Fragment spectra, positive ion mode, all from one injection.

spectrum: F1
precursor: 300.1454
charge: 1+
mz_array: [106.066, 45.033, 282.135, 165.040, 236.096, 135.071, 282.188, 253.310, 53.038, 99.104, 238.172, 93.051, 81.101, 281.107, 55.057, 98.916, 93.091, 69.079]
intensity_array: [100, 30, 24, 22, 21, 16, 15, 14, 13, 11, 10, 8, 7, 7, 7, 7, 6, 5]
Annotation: Mass differences fit H2O to 282.135. By mass alone: 165.040 C6H5N4O2+, 45.033 C2H5O+. RT = 810 s

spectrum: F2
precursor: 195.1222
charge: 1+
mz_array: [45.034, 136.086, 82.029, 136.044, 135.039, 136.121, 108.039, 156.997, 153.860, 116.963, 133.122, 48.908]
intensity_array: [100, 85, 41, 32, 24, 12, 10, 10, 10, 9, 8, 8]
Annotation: By mass alone: 133.122 C7H17O2+. RT = 813 s

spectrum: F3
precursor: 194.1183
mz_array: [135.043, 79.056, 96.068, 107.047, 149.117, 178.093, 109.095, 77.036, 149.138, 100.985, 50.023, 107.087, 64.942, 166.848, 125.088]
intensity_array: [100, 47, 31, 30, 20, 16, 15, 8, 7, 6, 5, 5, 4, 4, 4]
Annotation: Composition C11H16NO2+; not identified further. Some main peaks are unassigned, so the spectrum may be mixed. RT = 816 s

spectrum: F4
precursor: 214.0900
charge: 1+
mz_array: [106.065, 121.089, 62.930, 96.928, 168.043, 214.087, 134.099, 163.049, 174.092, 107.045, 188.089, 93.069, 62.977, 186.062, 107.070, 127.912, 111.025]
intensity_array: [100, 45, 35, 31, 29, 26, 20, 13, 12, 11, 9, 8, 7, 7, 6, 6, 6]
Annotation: Tentative composition C10H16NO2S+. RT = 817 s

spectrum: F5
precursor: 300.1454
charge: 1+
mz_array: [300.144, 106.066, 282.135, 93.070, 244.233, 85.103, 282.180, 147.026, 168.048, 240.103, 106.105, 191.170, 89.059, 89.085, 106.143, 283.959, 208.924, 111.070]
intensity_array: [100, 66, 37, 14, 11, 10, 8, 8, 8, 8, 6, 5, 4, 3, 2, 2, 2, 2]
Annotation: By mass alone: 93.070 C7H9+, 89.059 C4H9O2+. RT = 818 s

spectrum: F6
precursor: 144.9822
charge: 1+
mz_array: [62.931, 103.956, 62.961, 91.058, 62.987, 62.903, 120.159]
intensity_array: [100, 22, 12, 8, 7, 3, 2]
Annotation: Reads as inorganic or metal-containing ion. A better scan would help confirm this. RT = 819 s

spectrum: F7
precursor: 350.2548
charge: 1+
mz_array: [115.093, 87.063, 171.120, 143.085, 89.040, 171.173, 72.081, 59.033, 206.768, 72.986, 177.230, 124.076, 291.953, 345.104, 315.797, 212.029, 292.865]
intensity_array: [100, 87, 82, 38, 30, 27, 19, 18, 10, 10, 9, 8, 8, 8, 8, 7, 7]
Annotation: By mass alone: 143.085 C11H11+, 124.076 C7H10NO+. RT = 821 s

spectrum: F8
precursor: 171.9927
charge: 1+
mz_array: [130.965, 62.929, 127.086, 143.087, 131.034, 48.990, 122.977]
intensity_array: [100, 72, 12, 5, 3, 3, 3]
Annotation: Reads as inorganic or metal-containing ion. RT = 822 s

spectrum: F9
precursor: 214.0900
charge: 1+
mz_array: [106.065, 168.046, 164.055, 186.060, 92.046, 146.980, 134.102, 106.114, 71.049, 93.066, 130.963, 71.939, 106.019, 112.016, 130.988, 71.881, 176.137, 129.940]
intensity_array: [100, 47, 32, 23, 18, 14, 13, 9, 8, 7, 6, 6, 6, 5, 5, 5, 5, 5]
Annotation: Likely formula C10H15NO2S ([M+H]+, ion C10H16NO2S+). RT = 824 s

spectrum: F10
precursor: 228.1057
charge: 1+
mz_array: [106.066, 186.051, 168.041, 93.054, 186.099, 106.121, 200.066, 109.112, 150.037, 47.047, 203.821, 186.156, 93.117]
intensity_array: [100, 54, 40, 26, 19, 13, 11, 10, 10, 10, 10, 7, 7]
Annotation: Composition C11H18NO2S+; not identified further. A better scan would help confirm this. Some main peaks are unassigned, so the spectrum may be mixed. RT = 824 s

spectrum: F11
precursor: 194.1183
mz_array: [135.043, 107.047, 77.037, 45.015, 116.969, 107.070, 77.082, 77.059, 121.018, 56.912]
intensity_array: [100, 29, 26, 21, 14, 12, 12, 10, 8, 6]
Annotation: Composition C11H16NO2+; not identified further. A better scan would help confirm this. Some main peaks are unassigned, so the spectrum may be mixed. RT = 826 s

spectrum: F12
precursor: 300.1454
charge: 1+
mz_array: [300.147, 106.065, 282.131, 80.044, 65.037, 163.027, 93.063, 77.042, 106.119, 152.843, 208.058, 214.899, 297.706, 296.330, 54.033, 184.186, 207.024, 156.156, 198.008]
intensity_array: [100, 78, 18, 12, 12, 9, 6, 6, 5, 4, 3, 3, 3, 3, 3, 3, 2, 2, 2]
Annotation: Candidate ion formulas, none certain: C14H22NO6+ (22% of fragment height). By mass alone: 106.065 C7H8N+. RT = 827 s

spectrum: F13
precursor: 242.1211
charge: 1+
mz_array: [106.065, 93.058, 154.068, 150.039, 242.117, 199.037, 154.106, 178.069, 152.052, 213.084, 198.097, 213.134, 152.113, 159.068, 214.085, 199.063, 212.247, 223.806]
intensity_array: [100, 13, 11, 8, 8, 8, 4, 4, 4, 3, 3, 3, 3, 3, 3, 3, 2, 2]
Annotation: Candidate ion formulas, none certain: C12H20NO2S+ (39% of fragment height). By mass alone: 106.065 C7H8N+. RT = 828 s

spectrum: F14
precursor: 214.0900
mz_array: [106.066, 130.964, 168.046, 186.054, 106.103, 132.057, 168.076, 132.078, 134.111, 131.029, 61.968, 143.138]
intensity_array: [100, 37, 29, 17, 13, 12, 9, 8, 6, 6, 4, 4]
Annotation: Composition C10H16NO2S+; not identified further. A better scan would help confirm this. RT = 832 s

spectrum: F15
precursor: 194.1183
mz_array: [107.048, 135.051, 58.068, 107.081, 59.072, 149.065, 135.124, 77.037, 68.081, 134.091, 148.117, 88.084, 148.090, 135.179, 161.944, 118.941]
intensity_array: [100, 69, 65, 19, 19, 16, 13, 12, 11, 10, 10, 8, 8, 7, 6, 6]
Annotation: Tentative composition C11H16NO2+. Some main peaks are unassigned, so the spectrum may be mixed. RT = 834 s

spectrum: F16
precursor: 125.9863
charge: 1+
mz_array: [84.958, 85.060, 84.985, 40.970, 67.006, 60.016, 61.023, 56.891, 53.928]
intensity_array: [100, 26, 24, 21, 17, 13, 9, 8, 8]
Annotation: Reads as inorganic or metal-containing ion. RT = 837 s

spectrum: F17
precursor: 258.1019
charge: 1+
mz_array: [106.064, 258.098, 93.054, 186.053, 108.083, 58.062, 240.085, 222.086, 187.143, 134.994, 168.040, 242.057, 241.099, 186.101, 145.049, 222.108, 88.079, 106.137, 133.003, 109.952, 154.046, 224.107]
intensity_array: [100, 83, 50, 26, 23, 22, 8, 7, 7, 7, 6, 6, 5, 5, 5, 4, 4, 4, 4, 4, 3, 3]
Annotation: By mass alone: 93.054 C3H9O3+. RT = 838 s

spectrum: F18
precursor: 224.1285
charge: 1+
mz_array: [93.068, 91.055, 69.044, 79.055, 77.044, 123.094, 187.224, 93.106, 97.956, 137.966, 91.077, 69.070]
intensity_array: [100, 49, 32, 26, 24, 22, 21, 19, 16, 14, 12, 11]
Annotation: Tentative composition C12H18NO3+. RT = 840 s

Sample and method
Sample origin: Mus musculus
Method: Q-TOF positive mode, MS/MS, CSH column
Data set: Metabolomics Workbench ST000321 - GNPS - Effects of LGG on current drinkers gut metabolism
Repository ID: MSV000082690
